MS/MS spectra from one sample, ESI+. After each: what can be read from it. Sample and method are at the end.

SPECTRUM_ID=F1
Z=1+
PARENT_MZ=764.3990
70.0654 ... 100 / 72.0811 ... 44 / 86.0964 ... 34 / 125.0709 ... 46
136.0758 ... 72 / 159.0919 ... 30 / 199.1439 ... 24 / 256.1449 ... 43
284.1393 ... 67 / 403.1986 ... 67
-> Likely CC(C)C(N)C(=O)NC(C(=O)NC(Cc1ccc(O)cc1)C(=O)N1CCCC1C(=O)NC(Cc1c[nH]c2ccccc12)C(=O)NC(C(=O)O)C(C)O)C(C)C or a close isomer (C39H53N7O9, [M+H]+). Likely class: Polypeptides. Estimated probability 0.78. Eluted at 3.3 min.
Possible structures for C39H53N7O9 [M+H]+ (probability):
  CC(C)C(N)C(=O)NC(C(=O)NC(Cc1ccc(O)cc1)C(=O)N1CCCC1C(=O)NC(Cc1c[nH]c2ccccc12)C(=O)NC(C(=O)O)C(C)O)C(C)C 78%
  other 22%
Assigned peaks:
  403.1986 C20H27N4O5+
  284.1393 C16H18N3O2+
  256.1449 C15H18N3O+
  199.1439 C10H19N2O2+
  159.0919 C10H11N2+
  136.0758 C8H10NO+
  125.0709 C6H9N2O+
  86.0964 C5H12N+
  72.0811 C4H10N+
  70.0654 C4H8N+

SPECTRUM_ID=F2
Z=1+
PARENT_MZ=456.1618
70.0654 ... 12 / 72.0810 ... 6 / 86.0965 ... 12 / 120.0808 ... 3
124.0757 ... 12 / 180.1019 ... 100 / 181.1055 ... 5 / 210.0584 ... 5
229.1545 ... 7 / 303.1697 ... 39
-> By mass alone: 124.0757 C7H10NO+, 86.0965 C5H12N+, 72.0810 C4H10N+, 70.0654 C4H8N+. Formula candidates: C20H30N3O5S2+ (98% of fragment height); C19H26N3O10+ (88% of fragment height). Eluted at 3.3 min.

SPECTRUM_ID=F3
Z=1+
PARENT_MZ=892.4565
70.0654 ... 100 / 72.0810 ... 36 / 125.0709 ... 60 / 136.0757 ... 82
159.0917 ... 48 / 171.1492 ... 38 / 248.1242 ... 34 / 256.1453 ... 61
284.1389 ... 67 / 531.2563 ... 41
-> Likely CC(C)C(N)C(=O)NC(C(=O)NC(Cc1ccc(O)cc1)C(=O)N1CCCC1C(=O)NC(Cc1c[nH]c2ccccc12)C(=O)NC(C(=O)NC(CCC(N)=O)C(=O)O)C(C)O)C(C)C or a close isomer (C44H61N9O11, [M+H]+). Likely class: Polypeptides. Estimated probability 0.77. Eluted at 3.2 min.
Possible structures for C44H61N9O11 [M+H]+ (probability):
  CC(C)C(N)C(=O)NC(C(=O)NC(Cc1ccc(O)cc1)C(=O)N1CCCC1C(=O)NC(Cc1c[nH]c2ccccc12)C(=O)NC(C(=O)NC(CCC(N)=O)C(=O)O)C(C)O)C(C)C 77%
  other 23%
Assigned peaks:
  284.1389 C16H18N3O2+
  256.1453 C15H18N3O+
  248.1242 C9H18N3O5+
  171.1492 C9H19N2O+
  159.0917 C10H11N2+
  136.0757 C8H10NO+
  125.0709 C6H9N2O+
  72.0810 C4H10N+
  70.0654 C4H8N+

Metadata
Organism: Homo sapiens
Mass spectrometer: Q Exactive
Preparation in this study: Stool (about 30 mg) extracted; C18 reversed-phase LC-MS/MS, positive mode, Q Exactive; 5 µL injection.
Sample: method: C18 reversed-phase, positive mode, Q Exactive; clinical group: inflammatory bowel disease; material: feces
Data set: SEED - Hyperbaric
MassIVE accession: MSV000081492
